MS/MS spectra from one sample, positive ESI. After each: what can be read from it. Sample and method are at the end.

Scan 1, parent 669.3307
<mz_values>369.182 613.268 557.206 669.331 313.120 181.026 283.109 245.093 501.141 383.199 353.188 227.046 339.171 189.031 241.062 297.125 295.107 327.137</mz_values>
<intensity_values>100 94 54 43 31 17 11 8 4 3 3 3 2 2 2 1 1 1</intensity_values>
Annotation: Formula candidates: C41H46N2NaO5+ (100% of fragment height). Losses from the precursor: C4H8 to 613.268. It comes off at 1320 s.

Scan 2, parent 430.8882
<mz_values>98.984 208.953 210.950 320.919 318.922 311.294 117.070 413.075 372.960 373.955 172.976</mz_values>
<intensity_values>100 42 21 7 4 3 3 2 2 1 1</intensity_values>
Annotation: Reads as inorganic or metal-containing ion. (p = 0.80). It comes off at 1323 s.

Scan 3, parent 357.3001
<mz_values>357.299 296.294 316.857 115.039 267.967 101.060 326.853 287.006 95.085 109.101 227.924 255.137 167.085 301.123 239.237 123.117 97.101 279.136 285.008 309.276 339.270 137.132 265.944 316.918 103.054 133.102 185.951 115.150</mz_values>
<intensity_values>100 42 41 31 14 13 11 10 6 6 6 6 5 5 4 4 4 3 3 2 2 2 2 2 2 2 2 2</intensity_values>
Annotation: Best ion formula, uncertain: C21H41O4+. A better scan would help confirm this. It comes off at 1324 s.

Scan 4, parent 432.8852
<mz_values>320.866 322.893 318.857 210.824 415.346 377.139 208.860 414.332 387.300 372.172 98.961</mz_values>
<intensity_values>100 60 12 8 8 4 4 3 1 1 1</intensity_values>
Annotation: Reads as inorganic or metal-containing ion. (p = 0.80). It comes off at 1326 s.

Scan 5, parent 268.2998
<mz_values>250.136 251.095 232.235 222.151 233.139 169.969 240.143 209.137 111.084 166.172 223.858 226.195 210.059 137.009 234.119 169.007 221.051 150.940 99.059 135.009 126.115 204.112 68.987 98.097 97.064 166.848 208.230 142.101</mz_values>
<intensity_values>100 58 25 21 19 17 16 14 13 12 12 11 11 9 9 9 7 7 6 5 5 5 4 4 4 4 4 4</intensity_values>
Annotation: Best ion formula, uncertain: C18H38N+. It comes off at 1328 s.

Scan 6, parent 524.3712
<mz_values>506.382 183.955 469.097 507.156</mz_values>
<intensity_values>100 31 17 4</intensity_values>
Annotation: Composition C26H55NO7P+; not identified further. Much of the strong signal is not assigned to this ion. It comes off at 1332 s.

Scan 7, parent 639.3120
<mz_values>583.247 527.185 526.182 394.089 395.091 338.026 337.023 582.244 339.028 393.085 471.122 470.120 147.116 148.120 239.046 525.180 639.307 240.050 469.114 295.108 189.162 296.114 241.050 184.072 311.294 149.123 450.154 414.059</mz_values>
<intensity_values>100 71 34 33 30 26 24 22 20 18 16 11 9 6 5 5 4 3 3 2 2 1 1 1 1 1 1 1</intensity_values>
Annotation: Formula candidates: C31H47N2O12+ (75% of fragment height). Losses from the precursor: C4H8 to 583.247. Small ions: 147.116 C11H15+. It comes off at 1333 s.

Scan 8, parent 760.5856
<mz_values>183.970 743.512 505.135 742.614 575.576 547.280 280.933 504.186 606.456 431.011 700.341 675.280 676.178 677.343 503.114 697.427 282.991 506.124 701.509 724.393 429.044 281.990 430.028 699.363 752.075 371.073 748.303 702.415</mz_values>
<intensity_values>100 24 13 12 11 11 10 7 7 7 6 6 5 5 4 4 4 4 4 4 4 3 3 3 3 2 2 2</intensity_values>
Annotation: Best ion formula, uncertain: C42H83NO8P+. Much of the strong signal is not assigned to this ion. It comes off at 1342 s.

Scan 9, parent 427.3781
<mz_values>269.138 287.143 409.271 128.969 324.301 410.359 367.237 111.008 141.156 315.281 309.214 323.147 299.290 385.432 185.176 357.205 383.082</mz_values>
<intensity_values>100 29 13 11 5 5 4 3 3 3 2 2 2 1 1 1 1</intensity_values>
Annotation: Composition C26H51O4+; not identified further. A better scan would help confirm this. Much of the strong signal is not assigned to this ion. It comes off at 1344 s.

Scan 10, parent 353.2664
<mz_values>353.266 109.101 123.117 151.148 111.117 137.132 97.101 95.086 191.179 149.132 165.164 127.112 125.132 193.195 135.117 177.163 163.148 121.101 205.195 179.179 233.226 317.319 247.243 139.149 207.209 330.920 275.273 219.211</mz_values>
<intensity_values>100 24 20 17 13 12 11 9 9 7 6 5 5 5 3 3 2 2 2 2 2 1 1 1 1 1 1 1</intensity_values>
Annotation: Formula candidates: C19H38NaO4+ (97% of fragment height). Small ions: 151.148 C11H19+, 149.132 C11H17+, 137.132 C10H17+, 123.117 C9H15+, 111.117 C8H15+, 109.101 C8H13+, 97.101 C7H13+, 95.086 C7H11+. It comes off at 1345 s.

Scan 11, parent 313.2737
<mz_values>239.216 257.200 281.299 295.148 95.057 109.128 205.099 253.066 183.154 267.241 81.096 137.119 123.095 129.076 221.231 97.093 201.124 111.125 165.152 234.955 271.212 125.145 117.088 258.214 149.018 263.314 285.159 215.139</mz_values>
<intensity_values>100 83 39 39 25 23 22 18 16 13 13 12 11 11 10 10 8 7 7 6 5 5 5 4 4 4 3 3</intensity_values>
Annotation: Composition C19H37O3+; not identified further. A better scan would help confirm this. It comes off at 1348 s.

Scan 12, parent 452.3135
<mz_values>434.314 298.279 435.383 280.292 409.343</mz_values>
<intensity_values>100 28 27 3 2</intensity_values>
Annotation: Composition C22H47NO6P+; not identified further. A better scan would help confirm this. Much of the strong signal is not assigned to this ion. It comes off at 1350 s.

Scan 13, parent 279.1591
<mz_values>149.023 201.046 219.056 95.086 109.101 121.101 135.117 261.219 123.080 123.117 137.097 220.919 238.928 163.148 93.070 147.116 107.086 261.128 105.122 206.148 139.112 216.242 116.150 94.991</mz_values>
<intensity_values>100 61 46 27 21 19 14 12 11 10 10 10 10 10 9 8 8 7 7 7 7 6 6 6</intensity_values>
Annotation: Ion C16H23O4+, likely [M+H]+ of C16H22O4; structure open. Likely class: Benzene and substituted derivatives. (p = 0.97). It comes off at 1350 s.
Candidates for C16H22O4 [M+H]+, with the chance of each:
Dibutyl phthalate, CCCCOC(=O)c1ccccc1C(=O)OCCCC 30%
Diisobutyl phthalate, CC(C)COC(=O)c1ccccc1C(=O)OCC(C)C 7%
not listed 63%

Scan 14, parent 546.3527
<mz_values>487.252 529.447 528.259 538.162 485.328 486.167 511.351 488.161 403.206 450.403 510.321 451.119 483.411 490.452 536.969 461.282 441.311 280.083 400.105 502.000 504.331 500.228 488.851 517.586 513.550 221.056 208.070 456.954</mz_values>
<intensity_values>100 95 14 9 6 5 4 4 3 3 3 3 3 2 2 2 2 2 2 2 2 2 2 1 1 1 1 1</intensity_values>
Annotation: Best ion formula, uncertain: C26H54NNaO7P+. Much of the strong signal is not assigned to this ion. It comes off at 1353 s.

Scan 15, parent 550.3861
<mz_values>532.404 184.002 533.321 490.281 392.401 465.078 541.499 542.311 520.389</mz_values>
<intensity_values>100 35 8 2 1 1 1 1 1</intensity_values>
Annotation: Composition C28H57NO7P+; not identified further. A better scan would help confirm this. Much of the strong signal is not assigned to this ion. It comes off at 1368 s.

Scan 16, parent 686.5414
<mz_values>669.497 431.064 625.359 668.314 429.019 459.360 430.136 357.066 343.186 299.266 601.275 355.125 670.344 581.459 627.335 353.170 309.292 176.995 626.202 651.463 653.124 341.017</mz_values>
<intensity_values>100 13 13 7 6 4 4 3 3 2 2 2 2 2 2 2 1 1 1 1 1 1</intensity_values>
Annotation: Composition C35H76NO11+; not identified further. A better scan would help confirm this. It comes off at 1370 s.

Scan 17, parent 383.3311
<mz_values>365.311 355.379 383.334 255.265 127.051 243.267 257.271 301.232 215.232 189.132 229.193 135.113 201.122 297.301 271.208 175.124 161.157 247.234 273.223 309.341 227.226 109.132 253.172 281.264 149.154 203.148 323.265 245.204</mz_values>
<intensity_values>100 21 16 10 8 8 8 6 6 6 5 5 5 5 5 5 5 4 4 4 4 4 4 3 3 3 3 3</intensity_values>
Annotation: Composition C27H43O+; not identified further. A better scan would help confirm this. Much of the strong signal is not assigned to this ion. It comes off at 1373 s.

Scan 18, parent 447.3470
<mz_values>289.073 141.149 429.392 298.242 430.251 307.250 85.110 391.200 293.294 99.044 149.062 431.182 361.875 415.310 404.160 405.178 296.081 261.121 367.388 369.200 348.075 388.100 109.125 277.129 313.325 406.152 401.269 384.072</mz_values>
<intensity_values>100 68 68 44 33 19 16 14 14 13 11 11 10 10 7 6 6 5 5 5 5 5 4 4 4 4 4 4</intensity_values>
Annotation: Best ion formula, uncertain: C28H47O4+. A better scan would help confirm this. Much of the strong signal is not assigned to this ion. It comes off at 1374 s.

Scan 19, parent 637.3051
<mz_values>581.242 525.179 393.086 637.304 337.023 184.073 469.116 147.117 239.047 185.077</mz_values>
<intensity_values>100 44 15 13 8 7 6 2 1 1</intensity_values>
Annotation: Best ion formula, uncertain: C33H51O8P2+. Another ion of the same compound would help confirm this. (p = 0.63). It comes off at 1379 s.

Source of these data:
Species: Homo sapiens
Mass spectrometer: LTQ Orbitrap Velos
Sample metadata: material: cultured lung cells, lipid extract; extract: MPLEx chloroform/methanol, organic phase (lipids); time: 36 h; strain: Calu-3; treatment: pandemic H1N1 influenza virus (Cal04); method: lipidomics LC-MS/MS, positive mode, C18 column, LTQ Orbitrap Velos
Project: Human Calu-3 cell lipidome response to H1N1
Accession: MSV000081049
